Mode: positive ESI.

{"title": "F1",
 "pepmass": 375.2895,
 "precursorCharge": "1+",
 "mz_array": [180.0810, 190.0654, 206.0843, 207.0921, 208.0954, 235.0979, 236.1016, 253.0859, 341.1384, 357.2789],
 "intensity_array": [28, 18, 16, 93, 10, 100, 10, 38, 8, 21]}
Tentative composition C24H39O3+. Some main peaks are unassigned, so the spectrum may be mixed. It comes off at 4.3 min.

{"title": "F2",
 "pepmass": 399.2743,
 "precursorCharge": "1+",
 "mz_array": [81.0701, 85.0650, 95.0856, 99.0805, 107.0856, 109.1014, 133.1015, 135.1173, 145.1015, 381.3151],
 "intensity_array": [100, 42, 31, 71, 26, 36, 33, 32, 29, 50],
 "assignment": ["C6H9+", "C5H9O+", "C7H11+", "C6H11O+", "C8H11+", "C8H13+", "C10H13+", "C10H15+", "C11H13+", ""]}
Ion C22H39O6+, likely [M+H]+ of C22H38O6; structure open. Estimated probability 0.84. It comes off at 4.4 min.

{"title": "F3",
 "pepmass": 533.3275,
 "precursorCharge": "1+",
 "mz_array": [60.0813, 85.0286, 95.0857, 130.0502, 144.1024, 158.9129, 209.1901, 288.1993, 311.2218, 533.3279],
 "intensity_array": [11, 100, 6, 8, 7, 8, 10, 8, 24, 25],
 "assignment": ["C3H10N+", "C4H5O2+", "C7H11+", "C5H8NO3+", "C7H14NO2+", "", "C14H25O+", "C15H30NO2S+", "C18H31O4+", "precursor"]}
Tentative composition C26H49N2O7S+. Estimated probability 0.71. It comes off at 4.4 min.

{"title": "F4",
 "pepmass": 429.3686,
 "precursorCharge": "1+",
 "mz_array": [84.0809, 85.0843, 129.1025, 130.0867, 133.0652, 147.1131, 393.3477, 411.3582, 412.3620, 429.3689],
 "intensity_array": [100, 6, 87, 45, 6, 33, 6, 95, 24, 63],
 "assignment": ["C5H10N+", "", "C6H13N2O+", "C6H12NO2+", "C9H9O+", "C6H15N2O2+", "C24H45N2O2+", "C24H47N2O3+", "", "precursor"]}
Tentatively 6-amino-2-(12-hydroxyoctadecanoylamino)hexanoic acid, CCCCCCC(O)CCCCCCCCCCC(=O)NC(CCCCN)C(=O)O or a related isomer (C24H48N2O4, [M+H]+). Class: Carboxylic acids and derivatives. Estimated probability 0.52. It comes off at 4.4 min.
Ranked candidates for C24H48N2O4 [M+H]+: 0.26 6-amino-2-(12-hydroxyoctadecanoylamino)hexanoic acid, CCCCCCC(O)CCCCCCCCCCC(=O)NC(CCCCN)C(=O)O | 0.03 CCCCCCC(O)CCCCCCCCCCC(=O)NCCCCC(N)C(=O)O (in silico) | 0.71 none of these

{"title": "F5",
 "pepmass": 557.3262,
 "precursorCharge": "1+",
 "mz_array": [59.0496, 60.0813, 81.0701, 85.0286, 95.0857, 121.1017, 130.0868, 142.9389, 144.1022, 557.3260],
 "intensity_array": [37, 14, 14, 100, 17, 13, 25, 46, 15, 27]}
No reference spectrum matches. No confident formula. Small ions: 144.1022 C7H14NO2+, 130.0868 C6H12NO2+, 121.1017 C9H13+, 95.0857 C7H11+, 85.0286 C4H5O2+, 81.0701 C6H9+, 60.0813 C3H10N+, 59.0496 C3H7O+. Possible markers: 85.0286 (the acylcarnitine marker). It comes off at 4.4 min.

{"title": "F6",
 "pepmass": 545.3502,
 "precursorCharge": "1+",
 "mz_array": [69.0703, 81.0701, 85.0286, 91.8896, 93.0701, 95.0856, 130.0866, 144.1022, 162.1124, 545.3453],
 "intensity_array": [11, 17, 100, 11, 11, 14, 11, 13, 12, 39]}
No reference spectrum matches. No confident formula. Small ions: 162.1124 C7H16NO3+, 144.1022 C7H14NO2+, 130.0866 C6H12NO2+, 95.0856 C7H11+, 93.0701 C7H9+, 85.0286 C4H5O2+, 81.0701 C6H9+, 69.0703 C5H9+. It comes off at 4.4 min.

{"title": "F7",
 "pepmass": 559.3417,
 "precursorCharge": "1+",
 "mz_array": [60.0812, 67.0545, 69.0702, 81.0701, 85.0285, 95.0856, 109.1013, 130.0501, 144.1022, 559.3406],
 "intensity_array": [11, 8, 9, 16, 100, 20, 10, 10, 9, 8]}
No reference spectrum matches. Formula candidates: C28H51N2O7S+ (score 0.09, explains 96%). Small ions: 144.1022 C7H14NO2+, 130.0501 C5H8NO3+, 109.1013 C8H13+, 95.0856 C7H11+, 85.0285 C4H5O2+, 81.0701 C6H9+, 69.0702 C5H9+, 67.0545 C5H7+, 60.0812 C3H10N+. Possible markers: 85.0285 (the acylcarnitine marker). It comes off at 4.5 min.

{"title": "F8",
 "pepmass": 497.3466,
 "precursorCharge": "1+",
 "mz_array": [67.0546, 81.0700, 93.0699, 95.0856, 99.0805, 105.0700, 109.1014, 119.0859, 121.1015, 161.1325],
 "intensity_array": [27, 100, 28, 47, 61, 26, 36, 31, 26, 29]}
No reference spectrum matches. Formula candidates: C28H49O7+ (score 0.50, explains 92%). Small ions: 161.1325 C12H17+, 121.1015 C9H13+, 119.0859 C9H11+, 109.1014 C8H13+, 105.0700 C8H9+, 99.0805 C6H11O+, 95.0856 C7H11+, 93.0699 C7H9+, 81.0700 C6H9+, 67.0546 C5H7+. It comes off at 4.6 min.
